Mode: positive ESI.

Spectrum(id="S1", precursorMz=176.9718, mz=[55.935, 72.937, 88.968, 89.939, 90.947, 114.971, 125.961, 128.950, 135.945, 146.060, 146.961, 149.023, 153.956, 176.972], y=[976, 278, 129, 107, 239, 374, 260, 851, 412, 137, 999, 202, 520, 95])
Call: Likely inorganic or metal-containing ion. Retention time: 2.9 min.

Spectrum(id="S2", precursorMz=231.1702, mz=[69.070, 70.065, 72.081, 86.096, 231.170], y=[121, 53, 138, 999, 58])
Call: Tentatively H-Ile-Val-OH, CCC(C)C(N)C(=O)NC(C(=O)O)C(C)C or a related isomer (C11H22N2O3, [M+H]+). Likely class: Carboxylic acids and derivatives. Retention time: 3.0 min.
Fragment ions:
69.070 = C5H9+
70.065 = C4H8N+
72.081 = C4H10N+
86.096 = C5H12N+
231.170 = precursor
Structure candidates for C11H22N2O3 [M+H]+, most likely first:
H-Ile-Val-OH, CCC(C)C(N)C(=O)NC(C(=O)O)C(C)C 52%
Leucylvaline, CC(C)CC(N)C(=O)NC(C(=O)O)C(C)C 6%
not listed 42%

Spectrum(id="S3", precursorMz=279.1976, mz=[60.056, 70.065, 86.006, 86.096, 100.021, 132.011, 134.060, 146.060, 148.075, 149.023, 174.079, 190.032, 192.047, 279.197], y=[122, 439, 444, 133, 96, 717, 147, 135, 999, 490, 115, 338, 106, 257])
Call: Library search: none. No confident formula. Small ions: 70.065 C4H8N+. Often a marker: 70.065 (proline immonium); isomers are possible. Retention time: 3.0 min.

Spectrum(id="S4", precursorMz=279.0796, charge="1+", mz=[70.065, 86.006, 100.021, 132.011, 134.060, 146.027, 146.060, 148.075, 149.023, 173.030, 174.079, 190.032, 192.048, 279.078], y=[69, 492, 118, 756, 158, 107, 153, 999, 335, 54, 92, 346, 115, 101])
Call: Likely O=C(O)C1CSC(Cc2c[nH]c3ccc(O)cc23)N1 (C13H14N2O3S, [M+H]+). Likely class: Carboxylic acids and derivatives. Retention time: 3.0 min.
Fragment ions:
70.065 = C4H8N+
86.006 = C3H4NS+
100.021 = C4H6NS+
132.011 = C4H6NO2S+ from *C1NC(C(=O)O)CS1
134.060 = C8H8NO+ from *c1c[nH]c2ccc(O)cc12
146.027 = C5H8NO2S+ from *CC1NC(C(=O)O)CS1
146.060 = C9H8NO+ from *Cc1c[nH]c2ccc(O)cc12
148.075 = C9H10NO+ from *Cc1c[nH]c2ccc(O)cc12
149.023 = C8H5O3+
190.032 = C10H8NOS+
192.048 = C10H10NOS+
279.078 = precursor
Structure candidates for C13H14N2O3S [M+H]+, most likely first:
O=C(O)C1CSC(Cc2c[nH]c3ccc(O)cc23)N1 71%
not listed 29%

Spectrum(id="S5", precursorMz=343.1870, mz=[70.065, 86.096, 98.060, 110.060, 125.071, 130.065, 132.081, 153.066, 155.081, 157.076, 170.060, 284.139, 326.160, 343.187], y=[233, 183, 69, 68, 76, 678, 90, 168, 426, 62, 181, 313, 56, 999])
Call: Tentatively NC(N)=NCCCC1NC(=O)C(Cc2c[nH]c3ccccc23)NC1=O or a related isomer (C17H22N6O2, [M+H]+). A better scan would help confirm this. Retention time: 3.0 min.
Fragment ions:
70.065 = C4H8N+
86.096 = C5H12N+
98.060 = C5H8NO+
110.060 = C6H8NO+
125.071 = C6H9N2O+
130.065 = C9H8N+
132.081 = C9H10N+
153.066 = C7H9N2O2+
155.081 = C7H11N2O2+
157.076 = C10H9N2+
170.060 = C11H8NO+
284.139 = C16H18N3O2+
326.160 = C17H20N5O2+
343.187 = precursor
Structure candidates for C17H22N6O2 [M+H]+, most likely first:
NC(N)=NCCCC1NC(=O)C(Cc2c[nH]c3ccccc23)NC1=O 56%
not listed 44%

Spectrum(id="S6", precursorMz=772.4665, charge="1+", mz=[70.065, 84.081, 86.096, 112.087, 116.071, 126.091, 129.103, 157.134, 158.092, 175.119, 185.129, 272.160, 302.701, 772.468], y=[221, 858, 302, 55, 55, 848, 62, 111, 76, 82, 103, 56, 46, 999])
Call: Best ion formula, uncertain: C33H62N11O10+. Retention time: 3.1 min.
Fragment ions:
70.065 = C4H8N+
84.081 = C5H10N+
86.096 = C5H12N+
112.087 = C5H10N3+
116.071 = C5H10NO2+
126.091 = C7H12NO+
129.103 = C6H13N2O+
157.134 = C8H17N2O+
158.092 = C6H12N3O2+
175.119 = C6H15N4O2+
272.160 = C12H22N3O4+
772.468 = precursor

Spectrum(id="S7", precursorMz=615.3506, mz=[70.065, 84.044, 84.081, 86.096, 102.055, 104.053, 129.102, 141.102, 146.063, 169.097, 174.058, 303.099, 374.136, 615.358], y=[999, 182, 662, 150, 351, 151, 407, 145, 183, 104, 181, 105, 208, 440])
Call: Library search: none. No confident formula. Small ions: 141.102 C7H13N2O+, 129.102 C6H13N2O+, 102.055 C4H8NO2+, 86.096 C5H12N+, 84.081 C5H10N+, 84.044 C4H6NO+, 70.065 C4H8N+. Often a marker: 86.096 (leucine or isoleucine immonium), 84.081 (lysine or pipecolate immonium), 84.044 (glutamate or glutamine fragment); isomers are possible. Retention time: 3.1 min.

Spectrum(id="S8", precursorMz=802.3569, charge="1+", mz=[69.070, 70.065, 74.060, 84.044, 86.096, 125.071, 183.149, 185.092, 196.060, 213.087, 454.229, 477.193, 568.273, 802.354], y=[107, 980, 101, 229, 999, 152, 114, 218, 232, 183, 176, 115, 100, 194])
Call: Best ion formula, uncertain: C32H52N9O15+. Retention time: 3.2 min.
Fragment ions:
69.070 = C5H9+
70.065 = C4H8N+
74.060 = C3H8NO+
84.044 = C4H6NO+
86.096 = C5H12N+
125.071 = C6H9N2O+
183.149 = C10H19N2O+
185.092 = C8H13N2O3+
196.060 = C9H10NO4+
213.087 = C9H13N2O4+
802.354 = precursor
Structure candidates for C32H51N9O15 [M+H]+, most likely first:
CCC(C)C(NC(=O)C1CCCN1C(=O)C(N)CC(=O)O)C(=O)NC(CCC(N)=O)C(=O)NC(CC(N)=O)C(=O)NC(C(=O)NC(CC(=O)O)C(=O)O)C(C)O (in silico) 12%
not listed 88%

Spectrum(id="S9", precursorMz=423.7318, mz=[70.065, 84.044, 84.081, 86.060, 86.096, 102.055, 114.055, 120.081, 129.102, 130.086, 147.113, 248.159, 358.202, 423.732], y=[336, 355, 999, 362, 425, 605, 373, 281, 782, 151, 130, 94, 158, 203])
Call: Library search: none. No confident formula. Small ions: 147.113 C6H15N2O2+, 130.086 C6H12NO2+, 129.102 C6H13N2O+, 120.081 C8H10N+, 114.055 C5H8NO2+, 102.055 C4H8NO2+, 86.096 C5H12N+, 86.060 C4H8NO+, 84.081 C5H10N+, 84.044 C4H6NO+, 70.065 C4H8N+. Often a marker: 120.081 (phenylalanine immonium), 86.096 (leucine or isoleucine immonium), 84.081 (lysine or pipecolate immonium); isomers are possible. Retention time: 3.2 min.

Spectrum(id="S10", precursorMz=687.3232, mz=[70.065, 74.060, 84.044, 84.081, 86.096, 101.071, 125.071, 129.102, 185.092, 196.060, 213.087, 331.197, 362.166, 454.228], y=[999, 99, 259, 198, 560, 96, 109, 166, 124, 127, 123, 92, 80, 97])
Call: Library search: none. Ranked ion formulas (unconfirmed): C34H47N4O11+ (score 0.11, explains 97%). Small ions: 129.102 C6H13N2O+, 125.071 C6H9N2O+, 101.071 C4H9N2O+, 86.096 C5H12N+, 84.081 C5H10N+, 84.044 C4H6NO+, 74.060 C3H8NO+, 70.065 C4H8N+. Often a marker: 86.096 (leucine or isoleucine immonium), 84.081 (lysine or pipecolate immonium), 84.044 (glutamate or glutamine fragment); isomers are possible. Retention time: 3.2 min.

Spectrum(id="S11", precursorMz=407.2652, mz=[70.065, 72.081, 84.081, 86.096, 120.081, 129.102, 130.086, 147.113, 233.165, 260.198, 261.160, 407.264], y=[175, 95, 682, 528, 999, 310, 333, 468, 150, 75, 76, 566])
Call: Tentatively phenylalanylleucyllysine, CC(C)CC(NC(=O)C(N)Cc1ccccc1)C(=O)NC(CCCCN)C(=O)O or a related isomer (C21H34N4O4, [M+H]+). Retention time: 3.2 min.
Fragment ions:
70.065 = C4H8N+
72.081 = C4H10N+
84.081 = C5H10N+
86.096 = C5H12N+
120.081 = C8H10N+
129.102 = C6H13N2O+
130.086 = C6H12NO2+
147.113 = C6H15N2O2+
233.165 = C14H21N2O+
261.160 = C15H21N2O2+
407.264 = precursor
Structure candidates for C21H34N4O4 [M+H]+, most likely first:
phenylalanylleucyllysine, CC(C)CC(NC(=O)C(N)Cc1ccccc1)C(=O)NC(CCCCN)C(=O)O 67%
FIK, CCC(C)C(NC(=O)C(N)Cc1ccccc1)C(=O)NC(CCCCN)C(=O)O 4%
not listed 29%

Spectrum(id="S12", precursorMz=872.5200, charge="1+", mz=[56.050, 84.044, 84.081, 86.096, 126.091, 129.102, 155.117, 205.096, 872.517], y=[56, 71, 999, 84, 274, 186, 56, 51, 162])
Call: Best ion formula, uncertain: C38H70N11O12+. This ion alone may not settle the call. Retention time: 3.2 min.
Fragment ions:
56.050 = C3H6N+
84.044 = C4H6NO+
84.081 = C5H10N+
86.096 = C5H12N+
126.091 = C7H12NO+
129.102 = C6H13N2O+
155.117 = C8H15N2O+
205.096 = C11H13N2O2+
872.517 = precursor

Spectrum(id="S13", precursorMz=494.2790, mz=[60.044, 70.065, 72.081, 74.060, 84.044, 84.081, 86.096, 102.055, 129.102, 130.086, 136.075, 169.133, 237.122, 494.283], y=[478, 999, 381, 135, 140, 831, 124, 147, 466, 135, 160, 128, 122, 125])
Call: Best ion formula, uncertain: C20H40N5O9+. This ion alone may not settle the call. Retention time: 3.2 min.
Fragment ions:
60.044 = C2H6NO+
70.065 = C4H8N+
72.081 = C4H10N+
74.060 = C3H8NO+
84.044 = C4H6NO+
84.081 = C5H10N+
86.096 = C5H12N+
102.055 = C4H8NO2+
129.102 = C6H13N2O+
130.086 = C6H12NO2+
136.075 = C8H10NO+
169.133 = C9H17N2O+
237.122 = C12H17N2O3+
494.283 = precursor

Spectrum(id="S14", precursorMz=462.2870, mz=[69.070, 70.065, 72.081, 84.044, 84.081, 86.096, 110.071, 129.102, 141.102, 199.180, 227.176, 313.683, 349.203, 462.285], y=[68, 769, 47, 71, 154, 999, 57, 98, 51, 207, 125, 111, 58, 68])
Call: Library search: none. No confident formula. Small ions: 141.102 C7H13N2O+, 129.102 C6H13N2O+, 110.071 C5H8N3+, 86.096 C5H12N+, 84.081 C5H10N+, 84.044 C4H6NO+, 70.065 C4H8N+, 69.070 C5H9+. Often a marker: 86.096 (leucine or isoleucine immonium), 84.081 (lysine or pipecolate immonium), 70.065 (proline immonium); isomers are possible. Retention time: 3.3 min.

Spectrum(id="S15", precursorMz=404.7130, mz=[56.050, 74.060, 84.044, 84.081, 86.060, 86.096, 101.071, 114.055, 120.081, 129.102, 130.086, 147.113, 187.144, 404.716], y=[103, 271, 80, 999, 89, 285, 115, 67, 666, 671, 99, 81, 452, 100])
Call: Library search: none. No confident formula. Small ions: 147.113 C6H15N2O2+, 130.086 C6H12NO2+, 129.102 C6H13N2O+, 120.081 C8H10N+, 114.055 C5H8NO2+, 101.071 C4H9N2O+, 86.096 C5H12N+, 86.060 C4H8NO+, 84.081 C5H10N+, 84.044 C4H6NO+, 74.060 C3H8NO+, 56.050 C3H6N+. Often a marker: 120.081 (phenylalanine immonium), 86.096 (leucine or isoleucine immonium), 84.081 (lysine or pipecolate immonium); isomers are possible. Retention time: 3.3 min.

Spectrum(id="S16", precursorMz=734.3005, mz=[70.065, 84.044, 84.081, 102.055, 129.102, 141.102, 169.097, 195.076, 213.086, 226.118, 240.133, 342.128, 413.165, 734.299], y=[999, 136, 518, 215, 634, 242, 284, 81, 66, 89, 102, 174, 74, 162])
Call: Ion C29H48N7O13S+, likely [M+H]+ of C29H47N7O13S; structure open. A better scan would help confirm this. Retention time: 3.3 min.
Fragment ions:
70.065 = C4H8N+
84.044 = C4H6NO+
84.081 = C5H10N+
102.055 = C4H8NO2+
129.102 = C6H13N2O+
141.102 = C7H13N2O+
169.097 = C8H13N2O2+
195.076 = C9H11N2O3+
213.086 = C9H13N2O4+
226.118 = C10H16N3O3+
240.133 = C11H18N3O3+
734.299 = precursor
Structure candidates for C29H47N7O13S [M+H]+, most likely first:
CSCCC(NC(=O)C(CC(=O)O)NC(=O)C1CCCN1C(=O)C(CCC(=O)O)NC(=O)C(CCCCN)NC(=O)C(N)CC(=O)O)C(=O)O (in silico) 8%
CSCCC(NC(=O)C(CC(=O)O)NC(=O)C1CCCN1C(=O)C(CCC(=O)O)NC(=O)C(CC(=O)O)NC(=O)C(N)CCCCN)C(=O)O (in silico) 3%
not listed 89%

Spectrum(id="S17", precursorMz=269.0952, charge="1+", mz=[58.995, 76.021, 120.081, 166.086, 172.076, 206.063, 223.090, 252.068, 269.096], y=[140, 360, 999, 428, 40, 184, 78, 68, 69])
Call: [M+H]+ of C12H16N2O3S; probably Cysteinyl-phenylalanine, NC(CS)C(=O)NC(Cc1ccccc1)C(=O)O or a near isomer. Retention time: 3.3 min.
Fragment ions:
58.995 = C2H3S+
76.021 = C2H6NS+
120.081 = C8H10N+
166.086 = C9H12NO2+
172.076 = C11H10NO+
206.063 = C11H12NOS+
223.090 = C11H15N2OS+
252.068 = C12H14NO3S+
269.096 = precursor
Structure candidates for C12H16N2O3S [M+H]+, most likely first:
Cysteinyl-phenylalanine, NC(CS)C(=O)NC(Cc1ccccc1)C(=O)O 78%
not listed 22%

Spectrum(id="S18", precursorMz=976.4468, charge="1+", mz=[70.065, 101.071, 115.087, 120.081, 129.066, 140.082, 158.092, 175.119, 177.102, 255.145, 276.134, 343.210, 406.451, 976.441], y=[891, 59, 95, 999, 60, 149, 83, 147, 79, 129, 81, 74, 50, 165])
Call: Tentatively CC(N)C(=O)NCC(=O)NC(Cc1ccccc1)C(=O)NC(C)C(=O)NCC(=O)NC(CC(=O)O)C(=O)NC(CC(=O)O)C(=O)NC(C)C(=O)N1CCCC1C(=O)NC(CCCN=C(N)N)C(=O)O or a related isomer (C41H61N13O15, [M+H]+). Retention time: 3.3 min.
Fragment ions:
70.065 = C4H8N+
101.071 = C4H9N2O+
115.087 = C5H11N2O+
120.081 = C8H10N+
129.066 = C5H9N2O2+
140.082 = C6H10N3O+
158.092 = C6H12N3O2+
175.119 = C6H15N4O2+
177.102 = C10H13N2O+
255.145 = C11H19N4O3+
276.134 = C14H18N3O3+
976.441 = precursor
Structure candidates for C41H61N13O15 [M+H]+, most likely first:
CC(N)C(=O)NCC(=O)NC(Cc1ccccc1)C(=O)NC(C)C(=O)NCC(=O)NC(CC(=O)O)C(=O)NC(CC(=O)O)C(=O)NC(C)C(=O)N1CCCC1C(=O)NC(CCCN=C(N)N)C(=O)O 29%
not listed 71%

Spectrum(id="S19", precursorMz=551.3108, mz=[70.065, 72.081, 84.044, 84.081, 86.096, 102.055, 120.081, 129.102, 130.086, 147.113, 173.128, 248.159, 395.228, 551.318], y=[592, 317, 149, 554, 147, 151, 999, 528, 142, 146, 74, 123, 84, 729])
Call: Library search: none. No confident formula. Small ions: 173.128 C8H17N2O2+, 147.113 C6H15N2O2+, 130.086 C6H12NO2+, 129.102 C6H13N2O+, 120.081 C8H10N+, 102.055 C4H8NO2+, 86.096 C5H12N+, 84.081 C5H10N+, 84.044 C4H6NO+, 72.081 C4H10N+, 70.065 C4H8N+. Often a marker: 120.081 (phenylalanine immonium), 84.081 (lysine or pipecolate immonium), 70.065 (proline immonium); isomers are possible. Retention time: 3.3 min.

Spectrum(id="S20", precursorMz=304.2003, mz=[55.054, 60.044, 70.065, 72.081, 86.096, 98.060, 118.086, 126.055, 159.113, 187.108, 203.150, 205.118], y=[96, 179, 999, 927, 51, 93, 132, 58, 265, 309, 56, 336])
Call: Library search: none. No confident formula. Small ions: 159.113 C7H15N2O2+, 126.055 C6H8NO2+, 118.086 C5H12NO2+, 98.060 C5H8NO+, 86.096 C5H12N+, 72.081 C4H10N+, 70.065 C4H8N+, 60.044 C2H6NO+, 55.054 C4H7+. Often a marker: 70.065 (proline immonium); isomers are possible. Retention time: 3.3 min.

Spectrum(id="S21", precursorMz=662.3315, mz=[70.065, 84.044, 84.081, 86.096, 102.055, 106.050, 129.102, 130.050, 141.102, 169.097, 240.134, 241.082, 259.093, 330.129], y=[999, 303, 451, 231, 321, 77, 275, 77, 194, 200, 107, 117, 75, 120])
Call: Ion C27H48N7O12+, likely [M+H]+ of C27H47N7O12; structure open. A better scan would help confirm this. Retention time: 3.4 min.
Fragment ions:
70.065 = C4H8N+
84.044 = C4H6NO+
84.081 = C5H10N+
86.096 = C5H12N+
102.055 = C4H8NO2+
106.050 = C3H8NO3+
129.102 = C6H13N2O+
130.050 = C5H8NO3+
141.102 = C7H13N2O+
169.097 = C8H13N2O2+
240.134 = C11H18N3O3+
241.082 = C10H13N2O5+
330.129 = C13H20N3O7+
Structure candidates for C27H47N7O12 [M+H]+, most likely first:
CC(C)C(NC(=O)C(CCC(=O)O)NC(=O)C(NC(=O)C(NC(=O)C(NC(=O)C(N)CC(N)=O)C(C)C)C(C)O)C(C)O)C(=O)O (in silico) 14%
not listed 86%

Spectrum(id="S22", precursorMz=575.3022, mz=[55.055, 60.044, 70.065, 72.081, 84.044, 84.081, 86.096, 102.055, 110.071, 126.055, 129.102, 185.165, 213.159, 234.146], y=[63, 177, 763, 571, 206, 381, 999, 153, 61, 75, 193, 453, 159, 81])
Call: Best ion formula, uncertain: C24H43N6O10+. This ion alone may not settle the call. Retention time: 3.4 min.
Fragment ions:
55.055 = C4H7+
60.044 = C2H6NO+
70.065 = C4H8N+
72.081 = C4H10N+
84.044 = C4H6NO+
84.081 = C5H10N+
86.096 = C5H12N+
102.055 = C4H8NO2+
110.071 = C5H8N3+
126.055 = C6H8NO2+
129.102 = C6H13N2O+
185.165 = C10H21N2O+
213.159 = C11H21N2O2+

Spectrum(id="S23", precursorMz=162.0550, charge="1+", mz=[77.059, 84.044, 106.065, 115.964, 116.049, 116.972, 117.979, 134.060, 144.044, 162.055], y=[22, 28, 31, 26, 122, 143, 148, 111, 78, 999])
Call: Ion C9H8NO2+, likely [M+H]+ of C9H7NO2; structure open. Retention time: 3.4 min.

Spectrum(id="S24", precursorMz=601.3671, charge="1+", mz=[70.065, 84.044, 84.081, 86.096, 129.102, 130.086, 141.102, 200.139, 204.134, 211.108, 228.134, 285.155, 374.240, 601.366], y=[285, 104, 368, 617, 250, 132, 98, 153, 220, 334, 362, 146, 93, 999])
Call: Ion C26H49N8O8+, likely [M+H]+ of C26H48N8O8; structure open. Retention time: 3.4 min.
Fragment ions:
70.065 = C4H8N+
84.044 = C4H6NO+
84.081 = C5H10N+
86.096 = C5H12N+
129.102 = C6H13N2O+
130.086 = C6H12NO2+
141.102 = C7H13N2O+
200.139 = C9H18N3O2+
204.134 = C8H18N3O3+
211.108 = C10H15N2O3+
228.134 = C10H18N3O3+
374.240 = C16H32N5O5+
601.366 = precursor

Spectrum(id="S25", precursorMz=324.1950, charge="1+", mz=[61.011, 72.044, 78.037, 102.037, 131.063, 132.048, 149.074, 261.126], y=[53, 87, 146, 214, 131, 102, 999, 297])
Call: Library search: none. Ranked ion formulas (unconfirmed): C13H30N3O4S+ (score 0.38, explains 98%). Small ions: 72.044 C3H6NO+. Retention time: 3.5 min.

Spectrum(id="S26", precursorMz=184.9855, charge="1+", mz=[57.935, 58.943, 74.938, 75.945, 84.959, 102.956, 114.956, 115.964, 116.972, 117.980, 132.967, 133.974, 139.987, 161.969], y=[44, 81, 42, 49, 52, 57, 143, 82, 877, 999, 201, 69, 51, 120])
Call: Likely inorganic or metal-containing ion. Retention time: 3.5 min.

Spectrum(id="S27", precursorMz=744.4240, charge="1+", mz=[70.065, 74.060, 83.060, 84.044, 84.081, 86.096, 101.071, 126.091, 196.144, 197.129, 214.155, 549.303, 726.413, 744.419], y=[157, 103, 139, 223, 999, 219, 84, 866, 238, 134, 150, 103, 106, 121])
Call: Best ion formula, uncertain: C32H58N9O11+. Retention time: 3.5 min.
Fragment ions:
70.065 = C4H8N+
74.060 = C3H8NO+
83.060 = C4H7N2+
84.044 = C4H6NO+
84.081 = C5H10N+
86.096 = C5H12N+
101.071 = C4H9N2O+
126.091 = C7H12NO+
196.144 = C10H18N3O+
197.129 = C10H17N2O2+
214.155 = C10H20N3O2+
726.413 = C32H56N9O10+
744.419 = precursor

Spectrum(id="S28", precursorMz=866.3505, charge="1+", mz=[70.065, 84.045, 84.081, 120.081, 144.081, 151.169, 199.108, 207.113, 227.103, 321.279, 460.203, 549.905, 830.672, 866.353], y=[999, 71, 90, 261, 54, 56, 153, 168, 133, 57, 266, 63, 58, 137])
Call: Best ion formula, uncertain: C36H52N9O16+. Retention time: 3.5 min.
Fragment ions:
70.065 = C4H8N+
84.045 = C4H6NO+
84.081 = C5H10N+
120.081 = C8H10N+
144.081 = C10H10N+
199.108 = C9H15N2O3+
207.113 = C11H15N2O2+
321.279 = C21H37O2+
866.353 = precursor
Structure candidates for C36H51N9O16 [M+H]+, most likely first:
CC(NC(=O)C(CO)NC(=O)CNC(=O)C(CCC(=O)O)NC(=O)C1CCCN1C(=O)C(CC(=O)O)NC(=O)CNC(=O)C(Cc1ccccc1)NC(=O)C(N)CO)C(=O)O (in silico) 16%
not listed 84%

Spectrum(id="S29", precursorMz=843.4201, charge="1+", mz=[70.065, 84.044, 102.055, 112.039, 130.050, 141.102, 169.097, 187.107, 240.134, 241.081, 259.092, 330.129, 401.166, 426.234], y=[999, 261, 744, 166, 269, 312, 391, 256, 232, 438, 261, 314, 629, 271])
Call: Best ion formula, uncertain: C35H59N10O14+. This ion alone may not settle the call. Retention time: 3.5 min.
Fragment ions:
70.065 = C4H8N+
84.044 = C4H6NO+
102.055 = C4H8NO2+
112.039 = C5H6NO2+
130.050 = C5H8NO3+
141.102 = C7H13N2O+
169.097 = C8H13N2O2+
187.107 = C8H15N2O3+
240.134 = C11H18N3O3+
241.081 = C10H13N2O5+
259.092 = C10H15N2O6+

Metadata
Sample origin: Mus musculus
Mass spectrometer: Q Exactive
This injection: material: ileum; extract: 70% methanol; genotype: Baat knockout
Project: BAAT knockout mouse metabolome
